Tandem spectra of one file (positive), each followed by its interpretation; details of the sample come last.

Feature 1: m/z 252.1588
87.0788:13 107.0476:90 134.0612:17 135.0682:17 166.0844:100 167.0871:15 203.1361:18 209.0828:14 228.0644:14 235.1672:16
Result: Ion formula probably C14H22NO3+. Estimated probability 0.80. Observed at 4.9 min.
Fragment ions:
166.0844 = C9H12NO2+ (C5H10O lost)
107.0476 = C7H7O+ (C7H15NO2 lost)

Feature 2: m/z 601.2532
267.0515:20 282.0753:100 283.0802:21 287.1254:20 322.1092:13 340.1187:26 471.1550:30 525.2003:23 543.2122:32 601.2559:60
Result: Candidate ion formulas, none certain: C26H41N4O10S+ 0.19. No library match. Observed at 5.1 min.

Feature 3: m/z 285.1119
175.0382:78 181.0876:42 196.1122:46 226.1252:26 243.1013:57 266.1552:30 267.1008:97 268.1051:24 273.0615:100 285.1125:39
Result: Ion formula probably C17H17O4+. Observed at 4.4 min.

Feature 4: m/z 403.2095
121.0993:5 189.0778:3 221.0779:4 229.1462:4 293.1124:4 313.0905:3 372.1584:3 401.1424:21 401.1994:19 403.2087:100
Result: Formula: undetermined. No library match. Observed at 4.9 min.

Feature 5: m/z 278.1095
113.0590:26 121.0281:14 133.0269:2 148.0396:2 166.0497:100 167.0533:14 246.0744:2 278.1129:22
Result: Ion formula probably C15H17O5+. The selected precursor is its M+1 isotope peak. Observed at 4.6 min.

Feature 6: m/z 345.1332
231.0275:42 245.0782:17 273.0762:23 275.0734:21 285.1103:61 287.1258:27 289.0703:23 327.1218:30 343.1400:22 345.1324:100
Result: Ion formula probably C19H21O6+. Observed at 5.1 min.

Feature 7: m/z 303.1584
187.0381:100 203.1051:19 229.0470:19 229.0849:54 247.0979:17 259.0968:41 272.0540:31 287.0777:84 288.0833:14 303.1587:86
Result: Ion formula C18H23O4+; adduct and structure open. Observed at 5.2 min.

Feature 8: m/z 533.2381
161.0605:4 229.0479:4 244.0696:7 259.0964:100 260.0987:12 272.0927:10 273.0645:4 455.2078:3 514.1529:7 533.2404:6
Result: Ion formula probably C28H37O10+. This scan alone may not settle the call. Observed at 5.0 min.

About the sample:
Source: Citrus sinensis
Acquired on: maXis 4G
Study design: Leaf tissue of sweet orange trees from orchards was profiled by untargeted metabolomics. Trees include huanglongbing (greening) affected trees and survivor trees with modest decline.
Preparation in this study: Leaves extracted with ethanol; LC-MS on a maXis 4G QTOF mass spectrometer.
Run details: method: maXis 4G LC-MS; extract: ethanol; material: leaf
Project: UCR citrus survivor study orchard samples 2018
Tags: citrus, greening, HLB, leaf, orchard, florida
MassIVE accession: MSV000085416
